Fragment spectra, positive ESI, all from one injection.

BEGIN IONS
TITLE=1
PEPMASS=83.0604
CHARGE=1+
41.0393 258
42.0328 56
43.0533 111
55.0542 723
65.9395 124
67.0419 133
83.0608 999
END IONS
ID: Fragment formulas: 43.0533 C3H7+, 42.0328 C2H4N+, 41.0393 C3H5+. Likely formula C4H6N2 ([M+H]+, ion C4H7N2+).

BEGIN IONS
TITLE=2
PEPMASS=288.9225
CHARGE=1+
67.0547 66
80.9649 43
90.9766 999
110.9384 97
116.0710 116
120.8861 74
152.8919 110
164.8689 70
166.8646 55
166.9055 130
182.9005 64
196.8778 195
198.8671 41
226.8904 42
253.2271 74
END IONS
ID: Low-mass fragments fit 67.0547 C5H7+.

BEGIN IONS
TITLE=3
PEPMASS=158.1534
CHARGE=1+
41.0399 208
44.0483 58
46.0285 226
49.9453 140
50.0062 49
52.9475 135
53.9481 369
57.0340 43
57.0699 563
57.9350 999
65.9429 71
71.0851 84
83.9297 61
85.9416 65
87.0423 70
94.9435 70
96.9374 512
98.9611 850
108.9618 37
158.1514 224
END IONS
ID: Ion formula probably C9H20NO+. The call may need more than this one scan. Some main peaks are unassigned, so the spectrum may be mixed.

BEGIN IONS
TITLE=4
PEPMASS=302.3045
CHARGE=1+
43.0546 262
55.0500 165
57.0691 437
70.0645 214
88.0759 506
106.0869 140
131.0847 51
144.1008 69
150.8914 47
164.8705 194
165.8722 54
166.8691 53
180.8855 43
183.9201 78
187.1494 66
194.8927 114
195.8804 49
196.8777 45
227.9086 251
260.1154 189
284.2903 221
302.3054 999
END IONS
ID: Likely formula C18H39NO2 ([M+H]+, ion C18H40NO2+). Estimated probability 0.79.

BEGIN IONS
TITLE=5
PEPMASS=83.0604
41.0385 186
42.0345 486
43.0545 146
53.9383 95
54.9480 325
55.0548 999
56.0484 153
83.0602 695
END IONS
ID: Main product ions: 56.0484 C3H6N+, 43.0545 C3H7+, 42.0345 C2H4N+, 41.0385 C3H5+. The ion is C4H7N2+.

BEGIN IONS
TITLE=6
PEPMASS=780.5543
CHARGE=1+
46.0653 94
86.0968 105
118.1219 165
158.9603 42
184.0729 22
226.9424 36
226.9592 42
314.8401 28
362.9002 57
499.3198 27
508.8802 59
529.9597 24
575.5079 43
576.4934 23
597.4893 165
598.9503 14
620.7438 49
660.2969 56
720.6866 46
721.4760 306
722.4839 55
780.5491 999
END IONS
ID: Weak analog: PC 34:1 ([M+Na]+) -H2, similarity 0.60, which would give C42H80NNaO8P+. Low-mass fragments fit 118.1219 C6H16NO+, 86.0968 C5H12N+, 46.0653 C2H8N+.

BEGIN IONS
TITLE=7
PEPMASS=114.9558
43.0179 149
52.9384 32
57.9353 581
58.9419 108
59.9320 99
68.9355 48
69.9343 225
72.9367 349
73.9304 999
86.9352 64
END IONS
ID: Likely inorganic or metal-containing ion. Estimated probability 0.80.

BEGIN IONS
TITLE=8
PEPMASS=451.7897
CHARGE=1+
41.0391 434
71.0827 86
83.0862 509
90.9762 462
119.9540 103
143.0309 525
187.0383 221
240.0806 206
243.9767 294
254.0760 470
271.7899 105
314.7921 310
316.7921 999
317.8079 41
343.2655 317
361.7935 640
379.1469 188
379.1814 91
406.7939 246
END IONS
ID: Low-mass fragments fit 83.0862 C6H11+, 41.0391 C3H5+.

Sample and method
Organism: Homo sapiens
Mass spectrometer: 6545 Q-TOF LC/MS
Study: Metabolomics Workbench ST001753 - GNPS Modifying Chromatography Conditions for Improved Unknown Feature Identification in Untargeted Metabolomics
Keywords: GNPS
MassIVE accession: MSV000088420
